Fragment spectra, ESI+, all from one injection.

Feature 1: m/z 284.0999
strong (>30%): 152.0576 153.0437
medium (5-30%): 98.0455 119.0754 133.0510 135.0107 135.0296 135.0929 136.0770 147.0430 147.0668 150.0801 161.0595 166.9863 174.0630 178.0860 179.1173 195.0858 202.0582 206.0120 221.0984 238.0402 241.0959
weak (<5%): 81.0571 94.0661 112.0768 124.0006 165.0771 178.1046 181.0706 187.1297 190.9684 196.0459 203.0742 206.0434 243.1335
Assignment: Likely formula C10H13N5O5 ([M+H]+, ion C10H14N5O5+). Eluted at 33 s.
Possible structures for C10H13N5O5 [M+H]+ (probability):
Guanosine, Nc1nc2c(ncn2C2OC(CO)C(O)C2O)c(=O)[nH]1: 26%
Crotonoside, Nc1nc(O)nc2c1ncn2C1OC(CO)C(O)C1O: 4%
none of these: 70%
Peaks:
94.0661 C6H8N+ (C4H6N4O5 lost)
112.0768 C6H10NO+ (C4H4N4O4 lost)
135.0296 C4H7O5+ (C6H7N5 lost)
135.0929 C8H11N2+ (C2H3N3O5 lost)
136.0770 C8H10NO+ (C2H4N4O4 lost)
152.0576 C5H6N5O+ (C5H8O4 lost)
153.0437 C7H7NO3+•
202.0582 C5H8N5O4+ (C5H6O lost)

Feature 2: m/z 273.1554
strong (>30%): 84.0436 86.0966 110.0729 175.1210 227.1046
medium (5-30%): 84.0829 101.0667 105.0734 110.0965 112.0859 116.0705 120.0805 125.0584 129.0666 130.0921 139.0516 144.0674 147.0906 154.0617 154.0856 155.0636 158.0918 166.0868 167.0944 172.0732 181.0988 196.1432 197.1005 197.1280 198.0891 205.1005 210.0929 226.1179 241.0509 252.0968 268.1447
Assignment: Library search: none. Candidate ion formulas, none certain: C11H21N4O4+ (74% of fragment height). Fragments with one fitting formula: 120.0805 C8H10N+, 116.0705 C5H10NO2+, 110.0965 C7H12N+, 86.0966 C5H12N+. Commonly read as 120.0805 (phenylalanine immonium), 86.0966 (leucine or isoleucine immonium), though other structures fit. Eluted at 37 s.

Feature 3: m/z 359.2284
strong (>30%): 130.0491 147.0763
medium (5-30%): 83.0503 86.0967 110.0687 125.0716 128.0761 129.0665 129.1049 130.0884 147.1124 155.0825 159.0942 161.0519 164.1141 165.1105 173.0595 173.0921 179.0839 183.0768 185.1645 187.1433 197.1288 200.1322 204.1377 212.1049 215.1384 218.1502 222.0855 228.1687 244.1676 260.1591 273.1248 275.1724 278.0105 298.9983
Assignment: Tentative composition C16H31N4O5+. Eluted at 43 s.
Possible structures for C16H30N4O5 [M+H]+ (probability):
Val-Ile-Gln, CCC(C)C(NC(=O)C(N)C(C)C)C(=O)NC(CCC(N)=O)C(=O)O: 16%
Val-Leu-Gln, CC(C)CC(NC(=O)C(N)C(C)C)C(=O)NC(CCC(N)=O)C(=O)O: 7%
Leu-Val-Gln, CC(C)CC(N)C(=O)NC(C(=O)NC(CCC(N)=O)C(=O)O)C(C)C: 5%
Ile-Val-Gln, CCC(C)C(N)C(=O)NC(C(=O)NC(CCC(N)=O)C(=O)O)C(C)C: 5%
none of these: 67%
Peaks:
83.0503 C5H7O+
86.0967 C5H12N+
125.0716 C6H9N2O+
129.0665 C5H9N2O2+
147.0763 C5H11N2O3+
147.1124 C6H15N2O2+
155.0825 C7H11N2O2+
173.0921 C7H13N2O3+ (C9H18N2O2 lost)
183.0768 C8H11N2O3+ (C8H20N2O2 lost)
185.1645 C10H21N2O+ (C6H10N2O4 lost)
197.1288 C10H17N2O2+ (C6H14N2O3 lost)
200.1322 C13H16N2+•
218.1502 C9H20N3O3+ (C7H11NO2 lost)
244.1676 C11H22N3O3+ (C5H9NO2 lost)
275.1724 C11H23N4O4+ (C5H8O lost)

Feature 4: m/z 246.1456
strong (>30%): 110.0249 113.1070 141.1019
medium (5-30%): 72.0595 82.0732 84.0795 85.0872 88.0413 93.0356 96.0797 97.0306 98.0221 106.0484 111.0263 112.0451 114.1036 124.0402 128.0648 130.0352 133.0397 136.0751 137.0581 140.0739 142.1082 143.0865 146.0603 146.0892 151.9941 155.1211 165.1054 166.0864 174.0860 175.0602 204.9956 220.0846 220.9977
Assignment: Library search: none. Formula: undetermined. Losses from the precursor: C5H8O4 to 114.1036. Fragments with one fitting formula: 124.0402 C6H6NO2+, 113.1070 C6H13N2+. Eluted at 47 s.

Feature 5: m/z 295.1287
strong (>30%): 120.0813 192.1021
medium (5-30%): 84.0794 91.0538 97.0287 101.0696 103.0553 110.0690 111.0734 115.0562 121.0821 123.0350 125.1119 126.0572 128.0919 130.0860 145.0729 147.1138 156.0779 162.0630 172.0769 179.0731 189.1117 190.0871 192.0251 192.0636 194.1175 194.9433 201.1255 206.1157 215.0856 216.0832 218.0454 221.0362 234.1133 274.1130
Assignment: Likely formula C14H18N2O5 ([M+H]+, ion C14H19N2O5+). Likely class: Carboxylic acids and derivatives. Eluted at 49 s.
Possible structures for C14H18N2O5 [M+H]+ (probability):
CC(O)C(=O)NC(Cc1ccccc1)C(=O)NCC(=O)O (in silico): 8%
Glutamylphenylalanine, NC(CCC(=O)NC(Cc1ccccc1)C(=O)O)C(=O)O: 5%
none of these: 87%
Peaks:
91.0538 C7H7+
97.0287 C5H5O2+ (C9H14N2O3 lost)
103.0553 C8H7+ (C6H12N2O5 lost)
120.0813 C8H10N+ (C6H9NO5 lost)
130.0860 C6H12NO2+ (C8H7NO3 lost)
147.1138 C6H15N2O2+ (C8H4O3 lost)
172.0769 C11H10NO+ (C3H9NO4 lost)
179.0731 C13H9N+•
190.0871 C11H12NO2+ (C3H7NO3 lost)
192.1021 C11H14NO2+ (C3H5NO3 lost)
194.1175 C11H16NO2+ (C3H3NO3 lost)
218.0454 C11H8NO4+ (C3H11NO lost)
234.1133 C13H16NO3+ (CH3NO2 lost)

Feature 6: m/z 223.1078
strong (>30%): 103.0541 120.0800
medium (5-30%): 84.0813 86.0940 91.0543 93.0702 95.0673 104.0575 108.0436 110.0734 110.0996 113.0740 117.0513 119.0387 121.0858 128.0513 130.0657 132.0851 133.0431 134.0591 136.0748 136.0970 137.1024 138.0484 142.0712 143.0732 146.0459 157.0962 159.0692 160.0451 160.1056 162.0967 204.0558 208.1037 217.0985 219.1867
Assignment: Likely formula C11H14N2O3 ([M+H]+, ion C11H15N2O3+). Eluted at 53 s.

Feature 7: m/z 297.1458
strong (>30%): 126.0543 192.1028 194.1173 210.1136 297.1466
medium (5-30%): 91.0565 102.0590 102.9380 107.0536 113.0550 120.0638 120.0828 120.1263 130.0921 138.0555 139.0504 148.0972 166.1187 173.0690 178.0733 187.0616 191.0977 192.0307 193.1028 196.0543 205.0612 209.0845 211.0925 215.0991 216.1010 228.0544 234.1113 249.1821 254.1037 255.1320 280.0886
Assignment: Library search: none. Formula: undetermined. Fragments with one fitting formula: 148.0972 C6H14NO3+, 139.0504 C6H7N2O2+. Eluted at 54 s.

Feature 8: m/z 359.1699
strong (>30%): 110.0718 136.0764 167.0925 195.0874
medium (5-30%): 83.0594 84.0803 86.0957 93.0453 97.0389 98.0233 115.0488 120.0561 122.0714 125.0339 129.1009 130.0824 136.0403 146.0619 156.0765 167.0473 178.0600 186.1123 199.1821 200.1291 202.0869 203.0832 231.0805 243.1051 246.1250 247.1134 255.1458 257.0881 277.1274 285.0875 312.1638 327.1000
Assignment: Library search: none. Formula: undetermined. Fragments with one fitting formula: 122.0714 C6H8N3+, 98.0233 C4H4NO2+, 93.0453 C5H5N2+, 84.0803 C5H10N+. Eluted at 97 s.

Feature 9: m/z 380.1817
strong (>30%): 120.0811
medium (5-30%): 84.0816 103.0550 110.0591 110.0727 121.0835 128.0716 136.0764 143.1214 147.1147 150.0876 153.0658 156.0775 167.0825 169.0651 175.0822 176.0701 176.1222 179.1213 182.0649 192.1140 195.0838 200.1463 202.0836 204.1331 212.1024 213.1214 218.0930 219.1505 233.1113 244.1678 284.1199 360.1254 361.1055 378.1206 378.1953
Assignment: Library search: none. Formula: undetermined. Fragments with one fitting formula: 128.0716 C6H10NO2+, 120.0811 C8H10N+, 103.0550 C8H7+, 84.0816 C5H10N+. Commonly read as 120.0811 (phenylalanine immonium), though other structures fit. Eluted at 98 s.

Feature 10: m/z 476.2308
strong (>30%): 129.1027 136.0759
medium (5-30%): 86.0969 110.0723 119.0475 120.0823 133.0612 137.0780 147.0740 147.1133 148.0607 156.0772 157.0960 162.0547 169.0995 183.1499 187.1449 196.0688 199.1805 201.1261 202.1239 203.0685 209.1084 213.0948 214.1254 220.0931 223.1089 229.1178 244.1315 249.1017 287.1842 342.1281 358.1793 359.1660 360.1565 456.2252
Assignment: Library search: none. Formula: undetermined. Losses from the precursor: HF to 456.2252. Fragments with one fitting formula: 156.0772 C6H10N3O2+, 147.1133 C6H15N2O2+, 120.0823 C8H10N+, 86.0969 C5H12N+. Commonly read as 120.0823 (phenylalanine immonium), 86.0969 (leucine or isoleucine immonium), though other structures fit. Eluted at 104 s.

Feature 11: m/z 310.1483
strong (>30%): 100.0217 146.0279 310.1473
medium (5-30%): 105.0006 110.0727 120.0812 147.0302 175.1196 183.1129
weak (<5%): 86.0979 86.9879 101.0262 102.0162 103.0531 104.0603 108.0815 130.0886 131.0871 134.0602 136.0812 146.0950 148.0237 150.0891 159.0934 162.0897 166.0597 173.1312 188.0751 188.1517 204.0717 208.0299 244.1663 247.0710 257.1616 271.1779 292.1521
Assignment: Tentative composition C16H24NO3S+. A better scan would help confirm this. Eluted at 104 s.
Possible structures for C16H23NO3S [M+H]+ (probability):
CCC(C)(C)c1ccc(OCC2NC(C(=O)O)CS2)cc1: 11%
none of these: 89%
Peaks:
100.0217 C4H6NS+
105.0006 C3H5O2S+
120.0812 C8H10N+ (C8H14O3S lost)
146.0279 C5H8NO2S+ (C11H16O lost)
310.1473 C16H24NO3S+ (precursor)

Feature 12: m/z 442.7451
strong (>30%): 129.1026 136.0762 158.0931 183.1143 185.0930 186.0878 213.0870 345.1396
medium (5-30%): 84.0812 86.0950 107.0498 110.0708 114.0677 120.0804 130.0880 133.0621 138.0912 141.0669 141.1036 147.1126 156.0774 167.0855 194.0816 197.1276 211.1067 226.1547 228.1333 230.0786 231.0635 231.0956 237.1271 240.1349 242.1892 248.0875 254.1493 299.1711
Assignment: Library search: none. Formula: undetermined. Fragments with one fitting formula: 147.1126 C6H15N2O2+, 141.1036 C7H13N2O+, 107.0498 C7H7O+, 84.0812 C5H10N+. Commonly read as 84.0812 (lysine or pipecolate immonium), though other structures fit. Eluted at 105 s.

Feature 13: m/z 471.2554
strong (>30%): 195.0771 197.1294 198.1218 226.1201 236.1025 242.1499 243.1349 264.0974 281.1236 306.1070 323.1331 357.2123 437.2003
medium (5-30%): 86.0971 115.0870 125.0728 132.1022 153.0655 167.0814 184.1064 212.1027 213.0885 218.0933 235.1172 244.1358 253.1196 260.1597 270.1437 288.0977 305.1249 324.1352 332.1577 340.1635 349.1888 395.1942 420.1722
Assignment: Likely formula C20H34N6O7 ([M+H]+, ion C20H35N6O7+). Eluted at 106 s.
Possible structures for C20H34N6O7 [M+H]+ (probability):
CC(C)CC(NC(=O)C(CCC(N)=O)NC(=O)C1CCCN1C(=O)C(N)CC(N)=O)C(=O)O (in silico): 12%
CCC(C)C(NC(=O)C(CCC(N)=O)NC(=O)C1CCCN1C(=O)C(N)CC(N)=O)C(=O)O (in silico): 7%
none of these: 81%
Peaks:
86.0971 C5H12N+
115.0870 C5H11N2O+
132.1022 C6H14NO2+
167.0814 C8H11N2O2+
184.1064 C6H12N6O+•
195.0771 C9H11N2O3+
197.1294 C10H17N2O2+
218.0933 C11H12N3O2+
226.1201 C10H16N3O3+
288.0977 C11H16N2O7+•
305.1249 C11H19N3O7+•
306.1070 C9H16N5O7+ (C11H19N lost)
323.1331 C9H19N6O7+ (C11H16 lost)
332.1577 C12H22N5O6+ (C8H13NO lost)
340.1635 C14H22N5O5+ (C6H13NO2 lost)
349.1888 C17H25N4O4+ (C3H10N2O3 lost)
357.2123 C11H29N6O7+ (C9H6 lost)
395.1942 C18H27N4O6+ (C2H8N2O lost)

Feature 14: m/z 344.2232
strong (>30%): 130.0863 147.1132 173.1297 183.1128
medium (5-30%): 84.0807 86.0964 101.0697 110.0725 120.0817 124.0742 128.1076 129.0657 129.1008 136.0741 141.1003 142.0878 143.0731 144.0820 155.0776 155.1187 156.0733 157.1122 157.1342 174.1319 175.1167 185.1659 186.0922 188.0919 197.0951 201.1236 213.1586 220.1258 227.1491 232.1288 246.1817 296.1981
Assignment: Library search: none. Formula: undetermined. Fragments with one fitting formula: 144.0820 C10H10N+, 142.0878 C7H12NO2+, 129.0657 C5H9N2O2+, 120.0817 C8H10N+, 86.0964 C5H12N+, 84.0807 C5H10N+. Commonly read as 120.0817 (phenylalanine immonium), 86.0964 (leucine or isoleucine immonium), 84.0807 (lysine or pipecolate immonium), though other structures fit. Eluted at 107 s.

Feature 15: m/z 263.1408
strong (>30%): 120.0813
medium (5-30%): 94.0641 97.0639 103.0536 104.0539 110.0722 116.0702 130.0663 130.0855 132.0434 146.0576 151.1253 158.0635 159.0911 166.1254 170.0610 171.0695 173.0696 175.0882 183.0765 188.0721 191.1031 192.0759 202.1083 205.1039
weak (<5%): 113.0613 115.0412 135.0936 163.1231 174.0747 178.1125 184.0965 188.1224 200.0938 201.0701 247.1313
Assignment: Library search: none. Formula: undetermined. Fragments with one fitting formula: 130.0663 C9H8N+, 120.0813 C8H10N+, 116.0702 C5H10NO2+. Commonly read as 120.0813 (phenylalanine immonium), though other structures fit. Eluted at 107 s.

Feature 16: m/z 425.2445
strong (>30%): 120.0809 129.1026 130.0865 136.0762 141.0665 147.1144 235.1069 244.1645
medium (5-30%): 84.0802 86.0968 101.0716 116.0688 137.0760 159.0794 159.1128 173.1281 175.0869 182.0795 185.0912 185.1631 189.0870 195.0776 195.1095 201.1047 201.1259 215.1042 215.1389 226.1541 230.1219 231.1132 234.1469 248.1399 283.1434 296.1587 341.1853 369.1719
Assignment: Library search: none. Formula: undetermined. Fragments with one fitting formula: 141.0665 C6H9N2O2+, 120.0809 C8H10N+, 101.0716 C4H9N2O+, 86.0968 C5H12N+, 84.0802 C5H10N+. Commonly read as 120.0809 (phenylalanine immonium), 86.0968 (leucine or isoleucine immonium), 84.0802 (lysine or pipecolate immonium), though other structures fit. Eluted at 107 s.

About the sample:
Organism or sample type: Mus musculus
Mass spectrometer: impact
Material: feces
Genotype: ApoE knockout
Data set: ApoE-Knockout Mice Hypoxia Antibiotics
